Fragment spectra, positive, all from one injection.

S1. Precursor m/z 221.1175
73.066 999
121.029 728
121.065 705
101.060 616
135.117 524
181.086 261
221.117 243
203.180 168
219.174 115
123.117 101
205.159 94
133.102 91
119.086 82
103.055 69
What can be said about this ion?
Tentative composition C13H17O3+. The call may need more than this one scan. It comes off at 6.0 min.

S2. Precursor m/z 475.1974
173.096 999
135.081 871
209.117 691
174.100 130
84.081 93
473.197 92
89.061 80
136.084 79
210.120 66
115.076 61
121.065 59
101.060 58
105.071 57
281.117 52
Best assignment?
By mass alone: 101.060 C5H9O2+, 89.061 C4H9O2+, 84.081 C5H10N+. It comes off at 6.1 min.

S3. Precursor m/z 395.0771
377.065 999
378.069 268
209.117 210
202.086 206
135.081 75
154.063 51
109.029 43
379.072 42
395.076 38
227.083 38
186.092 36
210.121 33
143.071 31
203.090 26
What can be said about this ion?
Unknown. It comes off at 6.1 min.

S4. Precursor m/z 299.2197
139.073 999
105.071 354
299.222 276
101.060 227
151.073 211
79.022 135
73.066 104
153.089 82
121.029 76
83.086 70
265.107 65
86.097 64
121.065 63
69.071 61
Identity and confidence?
By mass alone: 86.097 C5H12N+, 83.086 C6H11+, 73.066 C4H9O+. It comes off at 6.2 min.

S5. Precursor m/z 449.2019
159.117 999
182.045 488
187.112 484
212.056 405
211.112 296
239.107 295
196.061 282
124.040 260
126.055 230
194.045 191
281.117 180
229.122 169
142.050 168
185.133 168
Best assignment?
Reads as calcium adduct ion (CaC15H36N3O8Na+). It comes off at 6.0 min.

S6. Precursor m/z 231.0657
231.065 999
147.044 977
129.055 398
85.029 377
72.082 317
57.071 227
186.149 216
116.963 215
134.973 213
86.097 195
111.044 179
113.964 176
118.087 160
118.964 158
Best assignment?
By mass alone: 85.029 C4H5O2+, 72.082 C4H10N+, 57.071 C4H9+. It comes off at 6.2 min.

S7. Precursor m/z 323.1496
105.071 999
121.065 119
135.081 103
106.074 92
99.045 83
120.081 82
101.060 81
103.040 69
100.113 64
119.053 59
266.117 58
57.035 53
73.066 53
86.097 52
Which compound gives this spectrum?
By mass alone: 120.081 C8H10N+, 105.071 C8H9+, 99.045 C5H7O2+. It comes off at 6.1 min.

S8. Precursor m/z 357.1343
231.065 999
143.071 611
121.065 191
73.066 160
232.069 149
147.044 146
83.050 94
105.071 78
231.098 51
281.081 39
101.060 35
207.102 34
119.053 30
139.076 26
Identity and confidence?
By mass alone: 105.071 C8H9+, 83.050 C5H7O+, 73.066 C4H9O+. It comes off at 6.1 min.

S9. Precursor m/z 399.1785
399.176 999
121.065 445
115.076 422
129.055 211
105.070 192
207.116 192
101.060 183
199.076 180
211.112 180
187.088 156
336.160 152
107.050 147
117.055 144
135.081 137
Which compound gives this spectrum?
By mass alone: 129.055 C6H9O3+, 121.065 C8H9O+, 105.070 C8H9+. It comes off at 6.0 min.

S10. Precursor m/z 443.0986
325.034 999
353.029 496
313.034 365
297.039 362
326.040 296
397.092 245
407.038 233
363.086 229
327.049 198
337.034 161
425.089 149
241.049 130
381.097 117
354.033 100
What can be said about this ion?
Tentative formulas, best first: C14H23N2O12S+ 0.19. Losses from the precursor: H2O to 425.089. It comes off at 6.0 min.

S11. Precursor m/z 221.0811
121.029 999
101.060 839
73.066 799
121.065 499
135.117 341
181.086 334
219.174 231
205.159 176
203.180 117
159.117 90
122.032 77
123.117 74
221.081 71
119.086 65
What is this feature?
Likely formula C12H12O4 ([M+H]+, ion C12H13O4+). It comes off at 6.1 min.

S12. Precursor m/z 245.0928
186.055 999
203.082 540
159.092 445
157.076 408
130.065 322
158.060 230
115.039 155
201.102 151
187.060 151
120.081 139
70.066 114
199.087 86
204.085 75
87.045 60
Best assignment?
Likely formula C13H12N2O3 ([M+H]+, ion C13H13N2O3+). It comes off at 6.0 min.

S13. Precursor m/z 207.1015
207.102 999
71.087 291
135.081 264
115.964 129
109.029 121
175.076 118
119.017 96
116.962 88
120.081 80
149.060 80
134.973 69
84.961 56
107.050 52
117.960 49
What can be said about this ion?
Losses from the precursor: CH4O to 175.076. By mass alone: 109.029 C6H5O2+, 107.050 C7H7O+, 71.087 C5H11+. It comes off at 6.1 min.

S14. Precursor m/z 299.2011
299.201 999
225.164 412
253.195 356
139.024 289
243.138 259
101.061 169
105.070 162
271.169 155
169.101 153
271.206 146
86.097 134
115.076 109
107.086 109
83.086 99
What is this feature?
By mass alone: 169.101 C13H13+, 105.070 C8H9+, 101.061 C5H9O2+. It comes off at 6.0 min.

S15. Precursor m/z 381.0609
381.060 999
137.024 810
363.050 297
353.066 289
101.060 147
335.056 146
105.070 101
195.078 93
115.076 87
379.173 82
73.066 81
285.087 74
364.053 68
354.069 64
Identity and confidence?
Tentative composition C20H13O8+. It comes off at 6.1 min.

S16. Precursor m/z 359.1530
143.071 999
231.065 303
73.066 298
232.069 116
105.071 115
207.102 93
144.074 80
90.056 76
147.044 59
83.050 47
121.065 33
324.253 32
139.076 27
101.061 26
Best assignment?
By mass alone: 105.071 C8H9+, 90.056 C3H8NO2+, 73.066 C4H9O+. It comes off at 6.1 min.

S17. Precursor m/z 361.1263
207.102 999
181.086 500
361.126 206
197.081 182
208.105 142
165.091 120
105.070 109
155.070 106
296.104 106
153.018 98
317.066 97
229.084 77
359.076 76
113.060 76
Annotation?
By mass alone: 113.060 C6H9O2+, 105.070 C8H9+. It comes off at 6.0 min.

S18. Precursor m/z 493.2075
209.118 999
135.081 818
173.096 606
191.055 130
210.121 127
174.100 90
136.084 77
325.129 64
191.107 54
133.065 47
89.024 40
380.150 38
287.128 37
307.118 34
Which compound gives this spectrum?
Tentative composition C25H33O10+. Another ion of the same compound would help confirm this. It comes off at 6.1 min.

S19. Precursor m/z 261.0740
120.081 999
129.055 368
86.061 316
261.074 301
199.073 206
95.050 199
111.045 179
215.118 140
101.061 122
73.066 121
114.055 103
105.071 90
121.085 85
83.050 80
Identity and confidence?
By mass alone: 111.045 C6H7O2+, 95.050 C6H7O+, 86.061 C4H8NO+. It comes off at 6.2 min.

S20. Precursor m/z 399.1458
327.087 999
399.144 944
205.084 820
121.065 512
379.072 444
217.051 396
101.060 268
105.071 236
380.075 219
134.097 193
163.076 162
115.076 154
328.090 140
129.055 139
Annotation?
By mass alone: 134.097 C9H12N+, 105.071 C8H9+, 101.060 C5H9O2+. It comes off at 6.1 min.

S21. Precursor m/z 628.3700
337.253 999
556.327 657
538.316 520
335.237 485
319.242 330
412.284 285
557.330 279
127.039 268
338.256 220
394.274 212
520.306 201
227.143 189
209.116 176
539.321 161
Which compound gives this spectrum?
No annotation. It comes off at 6.1 min.

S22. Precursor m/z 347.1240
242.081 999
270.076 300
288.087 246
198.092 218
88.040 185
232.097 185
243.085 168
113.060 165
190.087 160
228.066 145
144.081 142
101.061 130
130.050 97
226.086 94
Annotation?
Tentative formulas, best first: C17H19N2O6+ 0.52. If right, neutral C17H18N2O6, [M+H]+. By mass alone: 144.081 C10H10N+, 101.061 C5H9O2+, 88.040 C3H6NO2+. It comes off at 6.1 min.

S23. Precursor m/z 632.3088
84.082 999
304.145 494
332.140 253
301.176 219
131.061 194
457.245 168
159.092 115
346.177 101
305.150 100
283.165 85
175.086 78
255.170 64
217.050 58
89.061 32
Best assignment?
By mass alone: 159.092 C10H11N2+, 131.061 C8H7N2+, 84.082 C5H10N+. Commonly read as 84.082 (lysine or pipecolate immonium), though other structures fit. It comes off at 6.1 min.

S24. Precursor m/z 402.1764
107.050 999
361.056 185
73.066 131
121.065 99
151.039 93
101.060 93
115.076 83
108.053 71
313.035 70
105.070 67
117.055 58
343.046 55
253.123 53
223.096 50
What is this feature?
Tentative formulas, best first: C18H28NO9+ 0.35. By mass alone: 121.065 C8H9O+, 107.050 C7H7O+, 73.066 C4H9O+. It comes off at 6.1 min.

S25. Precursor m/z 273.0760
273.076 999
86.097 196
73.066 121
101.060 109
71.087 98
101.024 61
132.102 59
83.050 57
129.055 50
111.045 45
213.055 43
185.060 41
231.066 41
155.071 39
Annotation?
Losses from the precursor: C2H2O to 231.066, C2H4O2 to 213.055. By mass alone: 101.060 C5H9O2+, 86.097 C5H12N+, 73.066 C4H9O+. Commonly read as 86.097 (leucine or isoleucine immonium), though other structures fit. It comes off at 6.1 min.

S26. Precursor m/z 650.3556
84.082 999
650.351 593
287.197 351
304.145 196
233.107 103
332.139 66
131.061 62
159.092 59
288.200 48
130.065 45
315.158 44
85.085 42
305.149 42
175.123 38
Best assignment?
By mass alone: 159.092 C10H11N2+, 131.061 C8H7N2+, 84.082 C5H10N+. Commonly read as 84.082 (lysine or pipecolate immonium), though other structures fit. It comes off at 6.1 min.

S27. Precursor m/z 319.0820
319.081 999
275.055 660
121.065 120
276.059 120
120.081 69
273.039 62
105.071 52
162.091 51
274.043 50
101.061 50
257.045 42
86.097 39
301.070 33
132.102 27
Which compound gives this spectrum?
By mass alone: 105.071 C8H9+, 101.061 C5H9O2+, 86.097 C5H12N+. It comes off at 6.1 min.

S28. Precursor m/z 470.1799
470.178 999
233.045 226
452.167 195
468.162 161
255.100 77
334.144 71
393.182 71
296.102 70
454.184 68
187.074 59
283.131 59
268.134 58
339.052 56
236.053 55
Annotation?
Tentative formulas, best first: C23H29NNaO8+ 0.30; C20H33KNO9+ 0.22. It comes off at 6.1 min.

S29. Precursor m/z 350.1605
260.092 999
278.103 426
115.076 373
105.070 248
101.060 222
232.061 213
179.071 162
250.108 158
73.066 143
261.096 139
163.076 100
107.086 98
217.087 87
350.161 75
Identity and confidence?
Tentative formulas, best first: C18H24NO6+ 0.73. By mass alone: 105.070 C8H9+, 101.060 C5H9O2+, 73.066 C4H9O+. It comes off at 6.2 min.

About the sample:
Species: Fusarium fujikuroi
MS platform: Q Exactive
Study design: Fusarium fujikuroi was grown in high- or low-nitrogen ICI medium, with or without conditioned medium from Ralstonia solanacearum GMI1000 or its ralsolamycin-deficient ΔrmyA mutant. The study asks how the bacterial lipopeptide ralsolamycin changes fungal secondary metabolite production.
Material: culture extract
Treatment: unconditioned medium control
Medium: low-nitrogen ICI medium (6 mM NH4NO3)
Data set: Fusarium
Keywords: Co-Culture 10% ICI 100% ICI
Accession: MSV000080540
